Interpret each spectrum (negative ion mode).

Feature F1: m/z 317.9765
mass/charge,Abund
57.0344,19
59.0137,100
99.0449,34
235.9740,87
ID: Likely salt cluster ion: C6H11NO8PNaK-. This scan alone may not settle the call. The spectrum may be mixed. RT 28.6 min. CE 30.

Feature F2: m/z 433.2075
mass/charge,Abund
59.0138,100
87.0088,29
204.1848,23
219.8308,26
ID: Ion formula probably C20H33O10-. RT 28.6 min. CE 30.
Assigned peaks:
- 87.0088 C3H3O3-
- 59.0138 C2H3O2-

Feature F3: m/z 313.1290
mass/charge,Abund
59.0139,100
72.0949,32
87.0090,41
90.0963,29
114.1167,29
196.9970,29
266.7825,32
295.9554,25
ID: Ion formula probably C15H21O7-. This scan alone may not settle the call. The spectrum may be mixed. RT 28.6 min. CE 30.
Assigned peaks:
- 87.0090 C3H3O3-
- 59.0139 C2H3O2-

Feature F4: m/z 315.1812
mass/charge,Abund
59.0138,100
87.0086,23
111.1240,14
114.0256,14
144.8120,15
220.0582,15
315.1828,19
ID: Ion formula probably C16H27O6-. The spectrum may be mixed. RT 28.6 min. CE 30.
Assigned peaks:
- 315.1828 C16H27O6- precursor
- 87.0086 C3H3O3-
- 59.0138 C2H3O2-

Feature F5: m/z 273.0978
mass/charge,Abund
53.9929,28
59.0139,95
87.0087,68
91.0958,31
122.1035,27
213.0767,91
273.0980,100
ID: Ion formula probably C12H17O7-. The spectrum may be mixed. RT 28.6 min. CE 30.
Assigned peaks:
- 273.0980 C12H17O7- precursor
- 213.0767 C10H13O5- (C2H4O2 lost)
- 87.0087 C3H3O3-
- 59.0139 C2H3O2-

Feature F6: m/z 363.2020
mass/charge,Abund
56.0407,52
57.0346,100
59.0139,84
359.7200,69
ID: Ion formula probably C17H31O8-. The spectrum may be mixed. RT 28.6 min. CE 30.
Assigned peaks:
- 59.0139 C2H3O2-
- 57.0346 C3H5O-

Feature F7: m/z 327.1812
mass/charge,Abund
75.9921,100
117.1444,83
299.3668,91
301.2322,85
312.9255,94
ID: Ion formula probably C17H27O6-. This scan alone may not settle the call. Some main peaks are unassigned, so the spectrum may be mixed. The spectrum may be mixed. RT 28.6 min. CE 30.

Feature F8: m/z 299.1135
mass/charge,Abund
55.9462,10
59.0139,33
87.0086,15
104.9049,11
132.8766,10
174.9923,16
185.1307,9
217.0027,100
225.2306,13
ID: Ion formula probably C14H19O7-. This ion alone may not settle the call. Some main peaks are unassigned, so the spectrum may be mixed. The spectrum may be mixed. RT 28.6 min. CE 30.

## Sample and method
Mass spectrometer: Thermo Orbitrap ID-X Tribrid
Preparation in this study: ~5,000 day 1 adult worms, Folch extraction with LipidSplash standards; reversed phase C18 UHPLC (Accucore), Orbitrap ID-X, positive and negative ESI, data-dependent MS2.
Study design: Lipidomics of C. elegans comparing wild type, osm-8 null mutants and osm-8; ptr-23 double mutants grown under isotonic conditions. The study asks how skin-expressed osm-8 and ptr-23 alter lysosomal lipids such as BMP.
Run type: pooled QC
Method: negative mode lipidomics, C18
Run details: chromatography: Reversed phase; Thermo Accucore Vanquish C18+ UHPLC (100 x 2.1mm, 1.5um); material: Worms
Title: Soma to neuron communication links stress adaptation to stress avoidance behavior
